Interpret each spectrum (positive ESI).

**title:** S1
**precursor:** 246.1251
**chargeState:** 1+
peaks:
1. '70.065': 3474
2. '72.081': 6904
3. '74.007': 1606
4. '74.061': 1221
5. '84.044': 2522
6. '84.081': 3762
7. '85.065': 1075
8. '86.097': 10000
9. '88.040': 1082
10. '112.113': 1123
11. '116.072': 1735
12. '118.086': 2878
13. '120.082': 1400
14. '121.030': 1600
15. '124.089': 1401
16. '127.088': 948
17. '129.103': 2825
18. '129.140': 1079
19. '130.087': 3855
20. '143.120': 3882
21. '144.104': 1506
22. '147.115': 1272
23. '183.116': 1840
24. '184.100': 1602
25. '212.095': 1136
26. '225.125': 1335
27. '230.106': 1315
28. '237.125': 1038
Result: Small ions: 130.087 C6H12NO2+, 86.097 C5H12N+, 72.081 C4H10N+. No formula scored well. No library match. It comes off at 33 s.

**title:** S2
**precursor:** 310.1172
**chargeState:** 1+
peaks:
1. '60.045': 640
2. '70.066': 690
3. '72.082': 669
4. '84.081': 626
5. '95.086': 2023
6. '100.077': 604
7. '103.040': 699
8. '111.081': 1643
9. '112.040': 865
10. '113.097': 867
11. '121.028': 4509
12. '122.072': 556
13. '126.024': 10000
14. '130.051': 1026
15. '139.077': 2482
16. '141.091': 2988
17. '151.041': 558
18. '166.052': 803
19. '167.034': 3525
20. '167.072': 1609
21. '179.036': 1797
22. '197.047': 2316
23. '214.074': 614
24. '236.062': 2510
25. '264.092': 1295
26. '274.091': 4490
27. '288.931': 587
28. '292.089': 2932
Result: Small ions: 141.091 C8H13O2+, 111.081 C7H11O+, 95.086 C7H11+. No formula scored well. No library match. It comes off at 55 s.

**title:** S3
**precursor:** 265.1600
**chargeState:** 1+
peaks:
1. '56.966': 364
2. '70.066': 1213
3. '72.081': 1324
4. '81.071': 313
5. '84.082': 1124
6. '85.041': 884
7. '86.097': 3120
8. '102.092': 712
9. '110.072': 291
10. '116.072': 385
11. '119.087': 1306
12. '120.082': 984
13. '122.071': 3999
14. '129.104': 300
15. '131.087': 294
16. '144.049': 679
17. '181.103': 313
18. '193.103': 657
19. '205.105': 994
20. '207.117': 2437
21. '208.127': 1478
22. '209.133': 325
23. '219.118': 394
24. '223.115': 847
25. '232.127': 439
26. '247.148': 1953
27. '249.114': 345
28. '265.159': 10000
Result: Small ions: 86.097 C5H12N+, 72.081 C4H10N+, 70.066 C4H8N+. No formula scored well. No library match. It comes off at 117 s.

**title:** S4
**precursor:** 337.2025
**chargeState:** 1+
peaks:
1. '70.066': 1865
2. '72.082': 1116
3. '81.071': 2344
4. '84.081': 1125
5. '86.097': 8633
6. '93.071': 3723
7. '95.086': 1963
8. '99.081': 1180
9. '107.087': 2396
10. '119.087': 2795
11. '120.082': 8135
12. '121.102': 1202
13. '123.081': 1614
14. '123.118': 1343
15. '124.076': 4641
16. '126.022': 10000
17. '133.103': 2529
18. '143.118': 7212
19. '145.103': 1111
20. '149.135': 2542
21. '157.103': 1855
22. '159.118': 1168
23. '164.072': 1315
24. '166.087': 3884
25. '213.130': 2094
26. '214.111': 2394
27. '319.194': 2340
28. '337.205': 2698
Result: Small ions: 143.118 C7H15N2O+, 124.076 C7H10NO+, 86.097 C5H12N+. No formula scored well. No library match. It comes off at 155 s.

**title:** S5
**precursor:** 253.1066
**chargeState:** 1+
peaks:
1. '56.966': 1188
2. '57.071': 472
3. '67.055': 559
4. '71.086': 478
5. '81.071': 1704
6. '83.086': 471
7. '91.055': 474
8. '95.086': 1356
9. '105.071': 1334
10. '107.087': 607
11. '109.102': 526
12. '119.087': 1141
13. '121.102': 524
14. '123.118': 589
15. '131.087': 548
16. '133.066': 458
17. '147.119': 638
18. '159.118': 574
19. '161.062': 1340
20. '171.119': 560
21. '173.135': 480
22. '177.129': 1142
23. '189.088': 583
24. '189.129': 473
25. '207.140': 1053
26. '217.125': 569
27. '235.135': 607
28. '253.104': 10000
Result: Neutral losses: C6H10O5 to 91.055. Small ions: 107.087 C8H11+, 95.086 C7H11+, 81.071 C6H9+. No formula scored well. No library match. It comes off at 160 s.

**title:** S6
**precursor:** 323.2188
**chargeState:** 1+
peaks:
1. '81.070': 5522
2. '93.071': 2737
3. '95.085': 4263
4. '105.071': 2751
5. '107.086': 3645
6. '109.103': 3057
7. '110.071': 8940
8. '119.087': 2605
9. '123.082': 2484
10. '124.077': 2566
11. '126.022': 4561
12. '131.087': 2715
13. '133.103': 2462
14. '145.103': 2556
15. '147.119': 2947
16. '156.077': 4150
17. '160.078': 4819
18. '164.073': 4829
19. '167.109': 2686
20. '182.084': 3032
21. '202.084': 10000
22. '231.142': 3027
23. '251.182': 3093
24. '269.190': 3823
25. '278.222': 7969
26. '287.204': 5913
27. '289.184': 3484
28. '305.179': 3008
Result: Small ions: 156.077 C6H10N3O2+, 95.085 C7H11+, 81.070 C6H9+. No formula scored well. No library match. It comes off at 169 s.

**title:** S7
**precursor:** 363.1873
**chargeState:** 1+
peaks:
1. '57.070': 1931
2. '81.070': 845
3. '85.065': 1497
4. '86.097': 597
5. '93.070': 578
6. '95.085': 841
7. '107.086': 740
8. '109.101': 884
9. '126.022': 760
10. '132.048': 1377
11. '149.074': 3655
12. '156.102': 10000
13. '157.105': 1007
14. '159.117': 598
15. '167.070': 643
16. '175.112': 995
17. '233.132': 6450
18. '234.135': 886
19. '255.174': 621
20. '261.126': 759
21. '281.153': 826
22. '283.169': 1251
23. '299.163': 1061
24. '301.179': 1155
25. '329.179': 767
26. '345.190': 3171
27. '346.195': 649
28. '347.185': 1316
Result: Small ions: 109.101 C8H13+, 81.070 C6H9+, 57.070 C4H9+. No formula scored well. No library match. It comes off at 195 s.

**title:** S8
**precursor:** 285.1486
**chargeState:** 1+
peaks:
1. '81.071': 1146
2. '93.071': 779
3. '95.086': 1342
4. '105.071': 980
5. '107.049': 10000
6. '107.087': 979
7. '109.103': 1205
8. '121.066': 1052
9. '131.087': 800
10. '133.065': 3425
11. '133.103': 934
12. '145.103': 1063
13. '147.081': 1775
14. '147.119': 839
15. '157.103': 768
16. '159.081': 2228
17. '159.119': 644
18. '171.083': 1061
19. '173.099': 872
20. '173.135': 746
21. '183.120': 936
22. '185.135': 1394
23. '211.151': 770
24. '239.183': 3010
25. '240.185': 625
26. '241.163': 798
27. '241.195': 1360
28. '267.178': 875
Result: [M+H-H2O]+ of C18H22O4; best candidate, uncertain: Enterodiol, OCC(Cc1cccc(O)c1)C(CO)Cc1cccc(O)c1. A better scan would help confirm this. (p = 0.62). It comes off at 195 s.
Chance of each structure: Enterodiol, OCC(Cc1cccc(O)c1)C(CO)Cc1cccc(O)c1 as [M+H-H2O]+ 62% | Oc1cccc(CC2COCC2Cc2cccc(O)c2)c1 as [M+H]+ 19% | none of these 19%

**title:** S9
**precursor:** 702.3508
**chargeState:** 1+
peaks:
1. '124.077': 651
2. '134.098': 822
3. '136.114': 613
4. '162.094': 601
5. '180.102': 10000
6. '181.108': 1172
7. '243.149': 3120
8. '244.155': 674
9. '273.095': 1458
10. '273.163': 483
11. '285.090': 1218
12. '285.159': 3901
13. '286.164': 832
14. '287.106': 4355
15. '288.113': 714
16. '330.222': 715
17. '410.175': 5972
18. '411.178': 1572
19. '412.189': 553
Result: Tentative formulas, best first: C41H47F3N3O4+, score 0.89. The first would be C41H46F3N3O4 as [M+H]+. Under C41H47F3N3O4+: fragment formulas: 273.095 C13H15F2O4+, 180.102 C10H14NO2+, 136.114 C6H15FNO+, 134.098 C6H13FNO+, 124.077 C4H11FNO2+. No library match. It comes off at 225 s.

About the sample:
Sample origin: Mus musculus
Mass spectrometer: Q-Exactive
Study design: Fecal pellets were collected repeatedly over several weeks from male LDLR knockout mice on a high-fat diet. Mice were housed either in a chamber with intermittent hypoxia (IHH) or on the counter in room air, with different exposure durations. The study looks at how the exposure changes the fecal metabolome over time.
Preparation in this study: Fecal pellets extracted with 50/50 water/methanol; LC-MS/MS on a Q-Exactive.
Latitude and longitude as deposited: 32.84 N, 117.26 W
Treatment: intermittent hypoxia (IHH)
Genotype: LDLR knockout
Dose: 8 weeks
Time: collection 6
Material: feces
Medium: high-fat diet
Setting: In chamber
Extract: 50/50 water/methanol
Cage: 1
Data set: Mouse Fecal Metabolites
Tags: Mouse, Fecal, Feces
